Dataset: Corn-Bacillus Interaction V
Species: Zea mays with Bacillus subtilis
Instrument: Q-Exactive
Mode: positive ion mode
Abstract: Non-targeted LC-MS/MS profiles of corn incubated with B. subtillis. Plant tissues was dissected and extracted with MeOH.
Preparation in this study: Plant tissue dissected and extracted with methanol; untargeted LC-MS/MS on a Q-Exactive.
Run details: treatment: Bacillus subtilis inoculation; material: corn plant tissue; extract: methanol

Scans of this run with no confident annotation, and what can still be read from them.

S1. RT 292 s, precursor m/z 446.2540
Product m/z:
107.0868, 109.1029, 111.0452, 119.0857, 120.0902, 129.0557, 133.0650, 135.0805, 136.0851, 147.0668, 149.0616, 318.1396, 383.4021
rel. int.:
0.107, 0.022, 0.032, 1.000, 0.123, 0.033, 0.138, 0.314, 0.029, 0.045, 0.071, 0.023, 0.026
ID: Ion formula probably C25H36NO6+. A better scan would help confirm this. Confidence 0.87.
Peak formulas, by exact mass: 119.0857 = C9H11+; 133.0650 = C9H9O+; 135.0805 = C9H11O+

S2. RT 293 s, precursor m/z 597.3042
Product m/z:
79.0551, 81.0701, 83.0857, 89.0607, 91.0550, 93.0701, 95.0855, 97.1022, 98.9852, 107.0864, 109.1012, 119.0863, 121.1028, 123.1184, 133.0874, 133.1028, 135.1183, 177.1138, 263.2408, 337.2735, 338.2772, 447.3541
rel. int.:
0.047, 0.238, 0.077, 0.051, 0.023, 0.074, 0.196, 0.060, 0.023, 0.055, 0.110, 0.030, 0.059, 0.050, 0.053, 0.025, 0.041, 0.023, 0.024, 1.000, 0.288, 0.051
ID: A weak lead: LPI 18:2, C27H49O12P, [M+H]+. Confidence 0.64.
Peak formulas, by exact mass: 79.0551 = C6H7+; 81.0701 = C6H9+; 83.0857 = C6H11+; 89.0607 = C4H9O2+; 93.0701 = C7H9+; 95.0855 = C7H11+; 97.1022 = C7H13+; 107.0864 = C8H11+; 109.1012 = C8H13+; 337.2735 = C21H37O3+

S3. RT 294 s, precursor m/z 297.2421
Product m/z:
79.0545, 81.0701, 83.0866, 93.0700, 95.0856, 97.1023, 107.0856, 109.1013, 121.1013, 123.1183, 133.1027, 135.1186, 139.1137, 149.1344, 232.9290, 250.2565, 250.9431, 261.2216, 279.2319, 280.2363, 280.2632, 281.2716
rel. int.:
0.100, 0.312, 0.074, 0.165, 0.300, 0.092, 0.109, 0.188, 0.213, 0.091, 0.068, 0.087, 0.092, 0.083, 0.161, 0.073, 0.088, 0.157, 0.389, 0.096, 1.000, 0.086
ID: The ion is C18H33O3+. Confidence 1.00.
Peak formulas, by exact mass: 79.0545 = C6H7+; 81.0701 = C6H9+; 83.0866 = C6H11+; 93.0700 = C7H9+; 95.0856 = C7H11+; 107.0856 = C8H11+; 109.1013 = C8H13+; 121.1013 = C9H13+; 261.2216 = C18H29O+ (2 H2O lost); 279.2319 = C18H31O2+ (H2O lost)

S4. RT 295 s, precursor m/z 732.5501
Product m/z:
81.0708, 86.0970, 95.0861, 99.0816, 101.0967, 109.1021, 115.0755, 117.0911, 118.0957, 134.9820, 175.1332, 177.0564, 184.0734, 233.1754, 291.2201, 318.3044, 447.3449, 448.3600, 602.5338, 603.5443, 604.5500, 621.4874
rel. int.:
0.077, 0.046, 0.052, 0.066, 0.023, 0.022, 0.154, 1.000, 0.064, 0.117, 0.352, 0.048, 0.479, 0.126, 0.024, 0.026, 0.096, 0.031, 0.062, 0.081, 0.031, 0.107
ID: By mass alone: 117.0911 C6H13O2+, 115.0755 C6H11O2+, 95.0861 C7H11+. Formula: undetermined. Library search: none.

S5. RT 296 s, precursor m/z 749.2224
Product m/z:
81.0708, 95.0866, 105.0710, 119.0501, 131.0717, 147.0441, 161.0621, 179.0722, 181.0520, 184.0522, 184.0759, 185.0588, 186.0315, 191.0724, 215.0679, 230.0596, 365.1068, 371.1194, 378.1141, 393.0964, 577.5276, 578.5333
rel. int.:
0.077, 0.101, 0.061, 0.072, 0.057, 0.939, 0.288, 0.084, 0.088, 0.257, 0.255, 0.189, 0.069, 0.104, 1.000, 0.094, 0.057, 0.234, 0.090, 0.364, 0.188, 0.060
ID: Ion formula probably C40H38NaO13+. This ion alone may not settle the call. Confidence 0.70.
Peak formulas, by exact mass: 81.0708 = C6H9+; 119.0501 = C8H7O+; 147.0441 = C9H7O2+; 184.0522 = C12H8O2+•; 185.0588 = C12H9O2+; 215.0679 = C11H12NaO3+; 371.1194 = C13H23O12+; 393.0964 = C22H17O7+

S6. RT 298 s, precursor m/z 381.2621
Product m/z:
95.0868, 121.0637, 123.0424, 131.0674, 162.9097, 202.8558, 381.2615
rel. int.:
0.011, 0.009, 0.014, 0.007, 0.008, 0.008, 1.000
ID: Ion formula probably C20H38NaO5+. This ion alone may not settle the call.

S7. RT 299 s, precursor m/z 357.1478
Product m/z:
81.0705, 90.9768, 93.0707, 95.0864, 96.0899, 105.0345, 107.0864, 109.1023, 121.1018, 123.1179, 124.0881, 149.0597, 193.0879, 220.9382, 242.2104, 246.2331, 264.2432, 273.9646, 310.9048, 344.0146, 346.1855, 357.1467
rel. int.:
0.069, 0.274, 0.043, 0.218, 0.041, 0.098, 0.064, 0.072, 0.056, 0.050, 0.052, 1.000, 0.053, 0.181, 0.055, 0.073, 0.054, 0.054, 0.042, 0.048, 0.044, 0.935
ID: By mass alone: 121.1018 C9H13+, 81.0705 C6H9+. Formula: undetermined. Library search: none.

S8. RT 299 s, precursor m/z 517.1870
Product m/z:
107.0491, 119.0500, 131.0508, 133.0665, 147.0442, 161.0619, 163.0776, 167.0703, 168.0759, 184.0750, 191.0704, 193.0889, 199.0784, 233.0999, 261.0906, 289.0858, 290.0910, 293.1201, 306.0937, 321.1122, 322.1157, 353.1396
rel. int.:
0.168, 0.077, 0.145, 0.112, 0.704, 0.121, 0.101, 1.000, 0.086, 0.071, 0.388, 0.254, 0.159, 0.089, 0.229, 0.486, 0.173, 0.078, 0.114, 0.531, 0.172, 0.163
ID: Likely formula C30H28O8 ([M+H]+, ion C30H29O8+). Confidence 0.80.
Peak formulas, by exact mass: 107.0491 = C7H7O+; 119.0500 = C8H7O+; 147.0442 = C9H7O2+; 167.0703 = C9H11O3+; 191.0704 = C11H11O3+; 261.0906 = C18H13O2+; 289.0858 = C19H13O3+; 321.1122 = C20H17O4+; 353.1396 = C21H21O5+

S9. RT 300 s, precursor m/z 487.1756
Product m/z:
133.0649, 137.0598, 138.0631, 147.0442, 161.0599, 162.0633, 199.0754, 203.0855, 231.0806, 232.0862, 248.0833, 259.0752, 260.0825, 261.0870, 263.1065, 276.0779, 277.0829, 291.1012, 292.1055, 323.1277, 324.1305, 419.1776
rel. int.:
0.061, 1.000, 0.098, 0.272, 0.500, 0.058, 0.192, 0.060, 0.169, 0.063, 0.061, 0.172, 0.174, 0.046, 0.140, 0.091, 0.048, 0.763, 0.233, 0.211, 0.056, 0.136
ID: Likely formula C29H26O7 ([M+H]+, ion C29H27O7+). Confidence 0.88.
Peak formulas, by exact mass: 133.0649 = C9H9O+; 137.0598 = C8H9O2+; 147.0442 = C9H7O2+; 161.0599 = C10H9O2+; 199.0754 = C13H11O2+; 203.0855 = C16H11+; 231.0806 = C17H11O+; 259.0752 = C18H11O2+; 260.0825 = C18H12O2+•; 263.1065 = C18H15O2+; 291.1012 = C19H15O3+; 323.1277 = C20H19O4+

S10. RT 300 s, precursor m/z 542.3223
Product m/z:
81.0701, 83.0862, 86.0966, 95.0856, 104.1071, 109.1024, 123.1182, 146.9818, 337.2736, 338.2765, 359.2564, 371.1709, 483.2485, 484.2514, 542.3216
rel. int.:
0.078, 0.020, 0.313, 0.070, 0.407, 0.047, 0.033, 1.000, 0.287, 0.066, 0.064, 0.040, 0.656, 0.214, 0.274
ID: Likely formula C26H50NO7P ([M+Na]+, ion C26H50NNaO7P+). Confidence 0.95.
Peak formulas, by exact mass: 81.0701 = C6H9+; 86.0966 = C5H12N+; 95.0856 = C7H11+; 104.1071 = C5H14NO+; 146.9818 = C2H5NaO4P+; 337.2736 = C21H37O3+; 359.2564 = C21H36NaO3+; 483.2485 = C23H41NaO7P+ (C3H9N lost); 542.3216 = C26H50NNaO7P+ precursor

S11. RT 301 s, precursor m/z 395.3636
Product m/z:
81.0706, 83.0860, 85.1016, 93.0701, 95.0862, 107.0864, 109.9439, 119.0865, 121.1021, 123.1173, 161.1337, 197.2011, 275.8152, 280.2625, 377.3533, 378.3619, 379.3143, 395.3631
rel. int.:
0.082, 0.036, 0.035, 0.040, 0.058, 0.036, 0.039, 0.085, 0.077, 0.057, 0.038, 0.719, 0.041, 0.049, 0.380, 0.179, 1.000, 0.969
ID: Likely formula C24H46N2O2 ([M+H]+, ion C24H47N2O2+). Confidence 0.70.
Peak formulas, by exact mass: 81.0706 = C6H9+; 93.0701 = C7H9+; 95.0862 = C7H11+; 119.0865 = C9H11+; 121.1021 = C9H13+; 123.1173 = C9H15+; 197.2011 = C12H25N2+; 377.3533 = C24H45N2O+ (H2O lost); 395.3631 = C24H47N2O2+ precursor
Candidates for C24H46N2O2 [M+H]+, with the chance of each: 1,14-diazacyclohexacosane-2,15-dione, O=C1CCCCCCCCCCCNC(=O)CCCCCCCCCCCN1 (34%); not listed (66%)

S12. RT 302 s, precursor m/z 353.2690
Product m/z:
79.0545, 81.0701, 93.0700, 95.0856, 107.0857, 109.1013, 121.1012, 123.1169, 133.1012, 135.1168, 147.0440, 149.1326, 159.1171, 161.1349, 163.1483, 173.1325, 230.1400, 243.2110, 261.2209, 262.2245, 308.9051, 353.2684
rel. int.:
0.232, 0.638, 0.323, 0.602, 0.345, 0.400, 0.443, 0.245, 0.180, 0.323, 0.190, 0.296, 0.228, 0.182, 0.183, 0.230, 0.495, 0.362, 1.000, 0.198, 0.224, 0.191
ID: A weak lead: MG 18:3, C21H36O4, [M+H]+. Confidence 0.60.
Peak formulas, by exact mass: 79.0545 = C6H7+; 81.0701 = C6H9+; 93.0700 = C7H9+; 95.0856 = C7H11+; 107.0857 = C8H11+; 109.1013 = C8H13+; 121.1012 = C9H13+; 123.1169 = C9H15+; 133.1012 = C10H13+; 135.1168 = C10H15+; 147.0440 = C9H7O2+; 149.1326 = C11H17+; 159.1171 = C12H15+; 163.1483 = C12H19+; 173.1325 = C13H17+; 243.2110 = C18H27+; 261.2209 = C18H29O+ (C3H8O3 lost); 353.2684 = C21H37O4+ precursor

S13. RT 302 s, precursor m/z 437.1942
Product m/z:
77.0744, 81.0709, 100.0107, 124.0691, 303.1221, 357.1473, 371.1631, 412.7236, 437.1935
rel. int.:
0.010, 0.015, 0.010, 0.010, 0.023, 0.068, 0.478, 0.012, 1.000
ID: Tentatively Eplerenone, COC(=O)C1CC2=CC(=O)CCC2(C)C23OC2CC2(C)C(CCC24CCC(=O)O4)C13 (C24H30O6, [M+Na]+). Confidence 0.69.
Peak formulas, by exact mass: 303.1221 = C17H19O5+; 437.1935 = C24H30NaO6+ precursor
Candidates for C24H30O6 [M+Na]+, with the chance of each: Eplerenone, COC(=O)C1CC2=CC(=O)CCC2(C)C23OC2CC2(C)C(CCC24CCC(=O)O4)C13 (69%); not listed (31%)

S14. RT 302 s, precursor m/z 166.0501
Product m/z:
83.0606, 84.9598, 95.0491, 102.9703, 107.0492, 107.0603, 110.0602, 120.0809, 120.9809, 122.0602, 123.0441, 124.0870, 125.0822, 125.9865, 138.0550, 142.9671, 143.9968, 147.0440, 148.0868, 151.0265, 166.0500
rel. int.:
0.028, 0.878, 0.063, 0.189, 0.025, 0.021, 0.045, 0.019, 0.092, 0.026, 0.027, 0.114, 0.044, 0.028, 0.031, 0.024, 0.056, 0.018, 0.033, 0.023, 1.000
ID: Probably not a sample metabolite as such: calcium adduct ion, CaC2H12N3O3+. Confidence 0.59.

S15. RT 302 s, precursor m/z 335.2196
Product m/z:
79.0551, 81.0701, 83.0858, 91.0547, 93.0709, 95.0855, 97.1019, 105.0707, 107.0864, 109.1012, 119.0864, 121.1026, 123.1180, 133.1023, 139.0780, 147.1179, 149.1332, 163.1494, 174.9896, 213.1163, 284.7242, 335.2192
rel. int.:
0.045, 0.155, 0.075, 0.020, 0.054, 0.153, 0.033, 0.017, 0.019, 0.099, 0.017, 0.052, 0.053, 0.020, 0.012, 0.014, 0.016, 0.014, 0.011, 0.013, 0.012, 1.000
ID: Likely formula C18H32O4 ([M+Na]+, ion C18H32NaO4+). Confidence 0.88.
Peak formulas, by exact mass: 79.0551 = C6H7+; 81.0701 = C6H9+; 83.0858 = C6H11+; 91.0547 = C7H7+; 93.0709 = C7H9+; 95.0855 = C7H11+; 97.1019 = C7H13+; 105.0707 = C8H9+; 107.0864 = C8H11+; 109.1012 = C8H13+; 119.0864 = C9H11+; 147.1179 = C11H15+; 149.1332 = C11H17+; 335.2192 = C18H32NaO4+ precursor

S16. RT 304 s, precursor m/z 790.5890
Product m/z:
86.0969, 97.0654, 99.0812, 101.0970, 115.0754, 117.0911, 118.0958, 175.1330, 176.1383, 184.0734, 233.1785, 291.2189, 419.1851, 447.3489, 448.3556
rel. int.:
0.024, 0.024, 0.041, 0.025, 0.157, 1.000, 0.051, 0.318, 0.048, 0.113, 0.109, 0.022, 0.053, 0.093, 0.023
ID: Likely CC(O)COC(C)COC(C)COC(C)COC(C)COC(C)COC(C)COC(C)COC(C)COC(C)COC(C)COC(C)COC(C)CO (C39H80O14, [M+NH4]+). Confidence 0.74.
Peak formulas, by exact mass: 99.0812 = C6H11O+; 115.0754 = C6H11O2+; 117.0911 = C6H13O2+; 175.1330 = C9H19O3+; 184.0734 = C9H12O4+•; 233.1785 = C15H23NO+•
Candidates for C39H80O14 [M+NH4]+, with the chance of each: CC(O)COC(C)COC(C)COC(C)COC(C)COC(C)COC(C)COC(C)COC(C)COC(C)COC(C)COC(C)COC(C)CO (74%); not listed (26%)

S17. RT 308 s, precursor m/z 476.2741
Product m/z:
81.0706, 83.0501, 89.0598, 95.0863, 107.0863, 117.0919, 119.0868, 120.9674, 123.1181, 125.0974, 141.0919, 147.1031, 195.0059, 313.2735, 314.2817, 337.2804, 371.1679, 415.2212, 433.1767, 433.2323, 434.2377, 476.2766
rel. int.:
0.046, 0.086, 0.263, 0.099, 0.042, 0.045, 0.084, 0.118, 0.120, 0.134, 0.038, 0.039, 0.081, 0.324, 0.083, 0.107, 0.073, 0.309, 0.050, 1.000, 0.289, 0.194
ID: Likely the lipid LPE 16:0 (C21H44NO7P, [M+Na]+). Confidence 0.88.
Peak formulas, by exact mass: 81.0706 = C6H9+; 83.0501 = C5H7O+; 89.0598 = C4H9O2+; 95.0863 = C7H11+; 107.0863 = C8H11+; 117.0919 = C6H13O2+; 313.2735 = C19H37O3+; 415.2212 = C19H37NaO6P+ (C2H7NO lost); 433.2323 = C19H39NaO7P+ (C2H5N lost); 476.2766 = C21H44NNaO7P+ precursor

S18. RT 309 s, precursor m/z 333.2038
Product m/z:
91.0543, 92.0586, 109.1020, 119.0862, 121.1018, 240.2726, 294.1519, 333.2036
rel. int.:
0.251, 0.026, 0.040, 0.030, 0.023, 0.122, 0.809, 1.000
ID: The ion is C18H30NaO4+. A better scan would help confirm this.

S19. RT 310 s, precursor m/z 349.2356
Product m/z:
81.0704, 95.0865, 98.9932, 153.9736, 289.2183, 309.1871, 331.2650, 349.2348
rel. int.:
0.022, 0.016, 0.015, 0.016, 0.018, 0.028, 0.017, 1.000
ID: The ion is C19H34NaO4+. This ion alone may not settle the call.

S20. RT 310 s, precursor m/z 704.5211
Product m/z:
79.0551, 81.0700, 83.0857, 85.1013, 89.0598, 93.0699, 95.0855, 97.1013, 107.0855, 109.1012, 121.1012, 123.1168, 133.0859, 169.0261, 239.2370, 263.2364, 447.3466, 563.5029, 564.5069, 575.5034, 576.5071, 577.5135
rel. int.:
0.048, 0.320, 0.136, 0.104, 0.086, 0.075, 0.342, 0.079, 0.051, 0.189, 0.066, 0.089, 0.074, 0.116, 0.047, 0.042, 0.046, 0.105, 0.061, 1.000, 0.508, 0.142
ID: Likely formula C38H71O8P ([M+NH4]+, ion C38H75NO8P+). Class: Glycerophospholipids. Confidence 0.96.
Peak formulas, by exact mass: 79.0551 = C6H7+; 81.0700 = C6H9+; 83.0857 = C6H11+; 85.1013 = C6H13+; 93.0699 = C7H9+; 95.0855 = C7H11+; 97.1013 = C7H13+; 107.0855 = C8H11+; 109.1012 = C8H13+; 121.1012 = C9H13+; 123.1168 = C9H15+; 169.0261 = C4H10O5P+; 239.2370 = C16H31O+; 263.2364 = C18H31O+; 563.5029 = C36H67O4+; 575.5034 = C37H67O4+
Candidates for C38H71O8P [M+NH4]+, with the chance of each: CCCCCC=CCC=CCCCCCCCC(=O)OC(COC(=O)CCCCCCCCCCCCCCC)COP(=O)(O)OC (30%); CCCCCC=CCC=CCCCCCCCC(=O)OCC(COP(=O)(O)OC)OC(=O)CCCCCCCCCCCCCCC (in silico) (4%); not listed (66%)

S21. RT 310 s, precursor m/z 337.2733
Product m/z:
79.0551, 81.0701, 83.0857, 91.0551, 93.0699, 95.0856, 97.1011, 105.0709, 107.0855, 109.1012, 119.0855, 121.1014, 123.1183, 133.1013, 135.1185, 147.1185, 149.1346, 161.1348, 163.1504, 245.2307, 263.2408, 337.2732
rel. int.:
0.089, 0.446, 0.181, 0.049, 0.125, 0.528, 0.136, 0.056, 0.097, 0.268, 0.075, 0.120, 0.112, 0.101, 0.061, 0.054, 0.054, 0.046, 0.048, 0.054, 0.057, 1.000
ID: A weak lead: MG 18:2, C21H38O4, [M+H-H2O]+. Confidence 0.58.
Peak formulas, by exact mass: 79.0551 = C6H7+; 81.0701 = C6H9+; 83.0857 = C6H11+; 91.0551 = C7H7+; 93.0699 = C7H9+; 95.0856 = C7H11+; 97.1011 = C7H13+; 105.0709 = C8H9+; 107.0855 = C8H11+; 109.1012 = C8H13+; 119.0855 = C9H11+; 121.1014 = C9H13+; 133.1013 = C10H13+; 337.2732 = C21H37O3+ precursor

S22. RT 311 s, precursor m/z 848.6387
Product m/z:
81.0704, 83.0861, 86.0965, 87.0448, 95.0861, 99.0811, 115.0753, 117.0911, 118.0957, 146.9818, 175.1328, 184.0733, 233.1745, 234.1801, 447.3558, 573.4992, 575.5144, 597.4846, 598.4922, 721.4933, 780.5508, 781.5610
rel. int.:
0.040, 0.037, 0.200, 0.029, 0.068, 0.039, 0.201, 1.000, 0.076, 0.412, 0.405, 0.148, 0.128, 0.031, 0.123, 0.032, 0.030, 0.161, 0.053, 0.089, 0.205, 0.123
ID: By mass alone: 117.0911 C6H13O2+, 115.0753 C6H11O2+, 95.0861 C7H11+, 86.0965 C5H12N+. Formula: undetermined. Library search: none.
